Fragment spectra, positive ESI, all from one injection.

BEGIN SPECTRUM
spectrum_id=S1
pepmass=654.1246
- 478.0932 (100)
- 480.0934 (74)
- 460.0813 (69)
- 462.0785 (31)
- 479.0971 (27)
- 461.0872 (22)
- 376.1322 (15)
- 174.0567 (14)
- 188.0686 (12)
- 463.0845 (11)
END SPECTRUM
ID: Neutral losses: C6H8O6 to 478.0932. Tentative formulas, best first: C20H32NO21S+ (score 0.09, explains 100%). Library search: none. Retention time: 4.0 min.

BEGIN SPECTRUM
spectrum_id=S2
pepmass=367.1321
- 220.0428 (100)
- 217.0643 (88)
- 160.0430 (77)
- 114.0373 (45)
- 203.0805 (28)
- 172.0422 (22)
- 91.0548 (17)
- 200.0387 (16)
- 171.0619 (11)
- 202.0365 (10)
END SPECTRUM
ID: Likely formula C17H22N2O5S ([M+H]+, ion C17H23N2O5S+). (p = 0.79). Retention time: 4.1 min.
Assigned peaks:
220.0428 C11H10NO2S+
203.0805 C11H11N2O2+
200.0387 C8H10NO3S+
172.0422 C7H10NO2S+
160.0430 C6H10NO2S+
114.0373 C5H8NS+
91.0548 C7H7+
Ranked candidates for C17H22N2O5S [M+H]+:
COC(=O)C(NC(=O)Cc1ccccc1)C1NC(C(=O)O)C(C)(C)S1, p=47%
something else, p=53%

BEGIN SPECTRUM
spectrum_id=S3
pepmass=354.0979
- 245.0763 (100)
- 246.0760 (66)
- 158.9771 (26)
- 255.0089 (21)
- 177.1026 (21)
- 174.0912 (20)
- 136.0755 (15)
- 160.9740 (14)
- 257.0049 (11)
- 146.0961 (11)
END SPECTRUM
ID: Formula: undetermined. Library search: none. Retention time: 4.1 min.

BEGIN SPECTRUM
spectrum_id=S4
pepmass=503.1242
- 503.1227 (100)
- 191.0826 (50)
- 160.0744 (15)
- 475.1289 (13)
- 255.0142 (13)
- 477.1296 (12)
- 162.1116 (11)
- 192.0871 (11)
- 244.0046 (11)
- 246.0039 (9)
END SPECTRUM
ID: Neutral losses: CO to 475.1289. Formula: undetermined. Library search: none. Retention time: 4.4 min.

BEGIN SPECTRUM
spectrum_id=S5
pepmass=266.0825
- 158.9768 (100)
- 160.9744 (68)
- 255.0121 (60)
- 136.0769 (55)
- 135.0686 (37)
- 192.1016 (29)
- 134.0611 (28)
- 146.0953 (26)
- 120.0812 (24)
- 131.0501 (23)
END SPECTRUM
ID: Small ions: 120.0812 C8H10N+. Formula: undetermined. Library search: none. Retention time: 4.5 min.

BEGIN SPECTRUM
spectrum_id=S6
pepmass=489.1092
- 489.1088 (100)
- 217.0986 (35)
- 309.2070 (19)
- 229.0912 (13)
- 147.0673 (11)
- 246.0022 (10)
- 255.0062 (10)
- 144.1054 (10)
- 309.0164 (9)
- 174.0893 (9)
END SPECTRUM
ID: Formula: undetermined. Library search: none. Retention time: 4.6 min.

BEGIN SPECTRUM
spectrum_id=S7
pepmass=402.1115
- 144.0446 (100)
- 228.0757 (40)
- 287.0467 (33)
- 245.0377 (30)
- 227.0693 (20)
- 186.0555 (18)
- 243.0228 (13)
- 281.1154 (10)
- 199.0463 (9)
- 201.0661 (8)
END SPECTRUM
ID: Likely oxacillin, Cc1onc(-c2ccccc2)c1C(=O)NC1C(=O)N2C1SC(C)(C)C2C(=O)O or a close isomer (C19H19N3O5S, [M+H]+). Class: Carboxylic acids and derivatives. (p = 0.86). Retention time: 4.7 min.
Assigned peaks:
281.1154 C13H17N2O5+
245.0377 C12H9N2O2S+
243.0228 C12H7N2O2S+
228.0757 C12H10N3O2+
201.0661 C11H9N2O2+
144.0446 C9H6NO+
Ranked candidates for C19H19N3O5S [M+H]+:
oxacillin, Cc1onc(-c2ccccc2)c1C(=O)NC1C(=O)N2C1SC(C)(C)C2C(=O)O, p=38%
Cc1onc(-c2ccccc2)c1C1=NC(C(=O)O)C2SC(C)(C)C(C(=O)O)N12, p=28%
something else, p=34%

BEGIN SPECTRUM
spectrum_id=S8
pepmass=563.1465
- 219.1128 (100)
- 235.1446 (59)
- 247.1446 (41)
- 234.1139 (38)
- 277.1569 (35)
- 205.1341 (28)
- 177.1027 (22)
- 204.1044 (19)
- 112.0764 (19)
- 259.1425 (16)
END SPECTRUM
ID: Best ion formula, uncertain: C26H29Cl2N4O6+. (p = 0.56). Retention time: 4.9 min.
Assigned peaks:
234.1139 C13H16NO3+
219.1128 C12H15N2O2+
205.1341 C12H17N2O+
204.1044 C12H14NO2+
177.1027 C10H13N2O+
112.0764 C6H10NO+
Ranked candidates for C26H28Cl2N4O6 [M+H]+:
CC(=O)N1CCN(c2ccc(OCC3COC(CN4C(=O)CNC4=O)(c4ccc(Cl)cc4Cl)O3)cc2)CC1, p=31%
CC(=O)N1CCN(c2ccc(OCC3COC(c4ccc(Cl)cc4Cl)(C(O)n4cnc(O)c4)O3)cc2)CC1 (in silico), p=3%
something else, p=66%

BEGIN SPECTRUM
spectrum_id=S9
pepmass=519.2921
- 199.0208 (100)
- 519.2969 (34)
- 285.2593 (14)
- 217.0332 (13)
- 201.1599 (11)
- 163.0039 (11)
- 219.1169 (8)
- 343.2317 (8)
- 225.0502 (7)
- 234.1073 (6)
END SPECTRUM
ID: Likely Pregnanediol glucuronide, CC(O)C1CCC2C3CCC4CC(OC5OC(C(=O)O)C(O)C(O)C5O)CCC4(C)C3CCC12C or a close isomer (C27H44O8, [M+Na]+). (p = 0.73). Retention time: 5.1 min.
Assigned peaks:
519.2969 C27H44NaO8+ (precursor)
285.2593 C21H33+
199.0208 C6H8NaO6+
Ranked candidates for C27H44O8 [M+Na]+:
Pregnanediol glucuronide, CC(O)C1CCC2C3CCC4CC(OC5OC(C(=O)O)C(O)C(O)C5O)CCC4(C)C3CCC12C, p=73%
something else, p=27%

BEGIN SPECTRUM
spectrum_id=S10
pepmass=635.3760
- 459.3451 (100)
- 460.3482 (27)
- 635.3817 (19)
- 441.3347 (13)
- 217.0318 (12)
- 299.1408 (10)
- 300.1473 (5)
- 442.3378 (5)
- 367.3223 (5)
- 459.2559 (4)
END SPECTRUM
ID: Best ion formula, uncertain: C33H56NaO10+. (p = 0.52). Retention time: 5.3 min.
Assigned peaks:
635.3817 C33H56NaO10+ (precursor)
459.3451 C27H48NaO4+
217.0318 C6H10NaO7+

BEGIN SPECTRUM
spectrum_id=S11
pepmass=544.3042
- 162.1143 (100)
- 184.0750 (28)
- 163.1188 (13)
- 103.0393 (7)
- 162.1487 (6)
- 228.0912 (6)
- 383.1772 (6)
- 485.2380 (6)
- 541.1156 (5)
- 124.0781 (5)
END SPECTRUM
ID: Small ions: 162.1487 C8H20NO2+, 103.0393 C4H7O3+. Formula: undetermined. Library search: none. Retention time: 5.4 min.

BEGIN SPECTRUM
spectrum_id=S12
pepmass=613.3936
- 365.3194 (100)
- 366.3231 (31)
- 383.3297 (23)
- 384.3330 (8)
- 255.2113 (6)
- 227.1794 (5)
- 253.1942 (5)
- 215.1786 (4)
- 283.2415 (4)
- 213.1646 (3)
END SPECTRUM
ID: Likely formula C33H56O10 ([M+H]+, ion C33H57O10+). Some main peaks are unassigned, so the spectrum may be mixed. Retention time: 5.5 min.

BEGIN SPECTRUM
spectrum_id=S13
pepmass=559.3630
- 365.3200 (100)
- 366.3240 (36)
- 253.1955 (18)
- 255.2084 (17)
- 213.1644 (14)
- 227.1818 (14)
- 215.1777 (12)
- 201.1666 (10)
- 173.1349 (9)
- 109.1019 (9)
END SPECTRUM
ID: Best ion formula, uncertain: C33H51O7+. (p = 0.87). Retention time: 5.5 min.
Assigned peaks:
365.3200 C27H41+
253.1955 C19H25+
227.1818 C17H23+
213.1644 C16H21+
109.1019 C8H13+

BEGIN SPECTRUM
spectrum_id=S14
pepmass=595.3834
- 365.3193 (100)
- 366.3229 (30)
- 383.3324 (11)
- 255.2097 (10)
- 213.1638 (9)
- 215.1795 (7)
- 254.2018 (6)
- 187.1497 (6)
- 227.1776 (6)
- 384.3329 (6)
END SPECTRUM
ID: Best ion formula, uncertain: C33H55O9+. Class: Steroids and steroid derivatives. (p = 0.69). Retention time: 5.5 min.
Assigned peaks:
383.3324 C27H43O+
365.3193 C27H41+
255.2097 C19H27+
215.1795 C16H23+
213.1638 C16H21+
187.1497 C14H19+
Ranked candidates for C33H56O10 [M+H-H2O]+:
cholestane-3,7,12,25-tetrol-3-glucuronide, CC(CCCC(C)(C)O)C1CCC2C3C(O)CC4CC(OC5OC(C(=O)O)C(O)C(O)C5O)CCC4(C)C3CC(O)C12C, p=35%
CC(C)CC(CC(C)C1CCC2C3C(O)CC4CC(O)CCC4(C)C3CC(O)C12C)OC1OC(C(=O)O)C(O)C(O)C1O, p=4%
something else, p=61%

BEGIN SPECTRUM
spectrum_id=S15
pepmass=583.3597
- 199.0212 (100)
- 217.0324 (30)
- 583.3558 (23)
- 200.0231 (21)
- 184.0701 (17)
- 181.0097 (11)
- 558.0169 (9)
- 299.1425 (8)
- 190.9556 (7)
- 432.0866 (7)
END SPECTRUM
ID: Best ion formula, uncertain: C33H52NaO7+. (p = 0.66). Retention time: 5.6 min.
Assigned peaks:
583.3558 C33H52NaO7+ (precursor)
217.0324 C6H10NaO7+
199.0212 C6H8NaO6+
181.0097 C6H6NaO5+
Ranked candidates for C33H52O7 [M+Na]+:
Vitamin D3 glucosiduronate, C=C1CCC(OC2OC(C(=O)O)C(O)C(O)C2O)CC1=CC=C1CCCC2(C)C1CCC2C(C)CCCC(C)C, p=16%
CC(C)=CCCC(C)C1CCC2C3CC=C4CC(OC5OC(C(=O)O)C(O)C(O)C5O)CCC4(C)C3CCC12C (in silico), p=4%
something else, p=80%

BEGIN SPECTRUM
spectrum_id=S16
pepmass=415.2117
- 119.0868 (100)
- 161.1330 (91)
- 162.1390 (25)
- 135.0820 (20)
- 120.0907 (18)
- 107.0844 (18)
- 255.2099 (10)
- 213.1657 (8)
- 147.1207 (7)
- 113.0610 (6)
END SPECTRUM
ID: Best ion formula, uncertain: C24H31O6+. (p = 0.66). Retention time: 5.7 min.
Assigned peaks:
255.2099 C19H27+
213.1657 C16H21+
161.1330 C12H17+
135.0820 C9H11O+
119.0868 C9H11+
113.0610 C6H9O2+
107.0844 C8H11+

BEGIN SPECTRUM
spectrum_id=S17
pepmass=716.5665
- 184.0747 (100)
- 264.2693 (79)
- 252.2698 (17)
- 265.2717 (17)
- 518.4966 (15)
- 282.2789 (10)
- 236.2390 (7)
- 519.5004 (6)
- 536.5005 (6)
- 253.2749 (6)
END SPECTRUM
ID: Tentative formulas, best first: C40H78NO9+ (score 0.38, explains 78%). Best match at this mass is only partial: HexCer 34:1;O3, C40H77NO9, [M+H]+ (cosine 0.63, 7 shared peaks). Retention time: 9.5 min.

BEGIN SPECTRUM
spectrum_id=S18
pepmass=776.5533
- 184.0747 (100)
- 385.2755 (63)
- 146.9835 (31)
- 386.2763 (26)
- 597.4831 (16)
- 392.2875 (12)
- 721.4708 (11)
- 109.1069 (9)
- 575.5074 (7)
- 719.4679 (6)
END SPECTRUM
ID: Best ion formula, uncertain: C45H79NO7P+. Class: Glycerophospholipids. (p = 0.63). Retention time: 10.1 min.
Assigned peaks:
575.5074 C37H67O4+
146.9835 C4H4O4P+

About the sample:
Organism: Homo sapiens
Mass spectrometer: maXis
Material: plasma
Study: S aureus infection biomarkers
MassIVE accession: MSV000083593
